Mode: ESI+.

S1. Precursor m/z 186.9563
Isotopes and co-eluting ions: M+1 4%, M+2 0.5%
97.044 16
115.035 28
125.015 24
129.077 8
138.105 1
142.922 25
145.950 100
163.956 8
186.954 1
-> Reads as inorganic or metal-containing ion. This scan alone may not settle the call. Eluted at 31.1 min. CE 35.

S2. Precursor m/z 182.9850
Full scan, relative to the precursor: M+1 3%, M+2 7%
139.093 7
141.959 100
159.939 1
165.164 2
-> Reads as inorganic or metal-containing ion. Eluted at 31.1 min. CE 35.

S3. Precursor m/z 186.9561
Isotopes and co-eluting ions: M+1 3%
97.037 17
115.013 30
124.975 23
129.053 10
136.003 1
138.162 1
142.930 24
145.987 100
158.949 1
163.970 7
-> Reads as inorganic or metal-containing ion. Eluted at 31.0 min. CE 35.

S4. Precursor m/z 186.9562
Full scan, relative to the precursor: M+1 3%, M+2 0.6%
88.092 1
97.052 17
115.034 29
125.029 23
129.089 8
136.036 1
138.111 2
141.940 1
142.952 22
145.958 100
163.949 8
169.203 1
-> Reads as inorganic or metal-containing ion. This scan alone may not settle the call. Eluted at 31.2 min. CE 35.

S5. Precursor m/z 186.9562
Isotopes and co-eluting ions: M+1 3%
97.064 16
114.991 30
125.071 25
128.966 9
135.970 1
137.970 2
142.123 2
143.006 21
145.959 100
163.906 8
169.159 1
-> Reads as inorganic or metal-containing ion. This scan alone may not settle the call. Eluted at 31.3 min. CE 35.

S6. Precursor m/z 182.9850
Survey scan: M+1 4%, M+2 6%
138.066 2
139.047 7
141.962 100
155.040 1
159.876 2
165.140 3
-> Reads as inorganic or metal-containing ion. Eluted at 31.1 min. CE 35.

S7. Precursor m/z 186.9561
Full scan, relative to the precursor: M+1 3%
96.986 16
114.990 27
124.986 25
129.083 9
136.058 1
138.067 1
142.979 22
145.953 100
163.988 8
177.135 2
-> Reads as inorganic or metal-containing ion. Eluted at 31.1 min. CE 35.

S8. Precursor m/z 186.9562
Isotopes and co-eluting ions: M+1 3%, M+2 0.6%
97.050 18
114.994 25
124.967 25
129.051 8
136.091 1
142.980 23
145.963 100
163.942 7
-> Reads as inorganic or metal-containing ion. This scan alone may not settle the call. Eluted at 31.3 min. CE 35.

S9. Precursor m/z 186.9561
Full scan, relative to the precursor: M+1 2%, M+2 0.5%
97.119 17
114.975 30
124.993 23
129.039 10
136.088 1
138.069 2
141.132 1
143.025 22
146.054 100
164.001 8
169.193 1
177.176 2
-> Reads as inorganic or metal-containing ion. This scan alone may not settle the call. Eluted at 31.4 min. CE 35.

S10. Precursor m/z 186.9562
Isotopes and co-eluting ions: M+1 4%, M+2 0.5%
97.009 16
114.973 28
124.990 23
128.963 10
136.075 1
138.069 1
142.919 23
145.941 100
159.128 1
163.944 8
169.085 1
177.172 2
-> Reads as inorganic or metal-containing ion. Eluted at 31.0 min. CE 35.

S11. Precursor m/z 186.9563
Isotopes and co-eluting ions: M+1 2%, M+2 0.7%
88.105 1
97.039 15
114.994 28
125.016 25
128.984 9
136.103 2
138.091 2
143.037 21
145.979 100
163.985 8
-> Reads as inorganic or metal-containing ion. This scan alone may not settle the call. Eluted at 31.0 min. CE 35.

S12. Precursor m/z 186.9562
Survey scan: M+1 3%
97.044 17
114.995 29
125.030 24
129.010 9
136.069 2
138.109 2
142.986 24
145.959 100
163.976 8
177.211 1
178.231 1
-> Reads as inorganic or metal-containing ion. This scan alone may not settle the call. Eluted at 31.5 min. CE 35.

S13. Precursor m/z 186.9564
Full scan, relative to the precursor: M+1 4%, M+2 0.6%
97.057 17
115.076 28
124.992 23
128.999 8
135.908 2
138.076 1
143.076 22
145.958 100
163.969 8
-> Reads as inorganic or metal-containing ion. This scan alone may not settle the call. Eluted at 31.2 min. CE 35.

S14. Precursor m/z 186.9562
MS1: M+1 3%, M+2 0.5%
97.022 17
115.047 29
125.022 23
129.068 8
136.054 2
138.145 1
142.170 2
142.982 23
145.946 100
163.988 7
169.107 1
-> Reads as inorganic or metal-containing ion. This scan alone may not settle the call. Eluted at 31.2 min. CE 35.

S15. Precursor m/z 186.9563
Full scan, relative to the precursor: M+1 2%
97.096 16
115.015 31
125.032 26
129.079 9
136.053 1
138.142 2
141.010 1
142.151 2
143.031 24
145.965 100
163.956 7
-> Reads as inorganic or metal-containing ion. This scan alone may not settle the call. Eluted at 31.4 min. CE 35.

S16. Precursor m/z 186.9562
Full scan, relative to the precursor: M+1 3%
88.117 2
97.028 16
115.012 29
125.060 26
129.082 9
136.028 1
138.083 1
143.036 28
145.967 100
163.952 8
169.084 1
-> Reads as inorganic or metal-containing ion. This scan alone may not settle the call. Eluted at 31.5 min. CE 35.

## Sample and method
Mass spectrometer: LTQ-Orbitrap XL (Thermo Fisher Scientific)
Run details: a blank or control run
Dataset: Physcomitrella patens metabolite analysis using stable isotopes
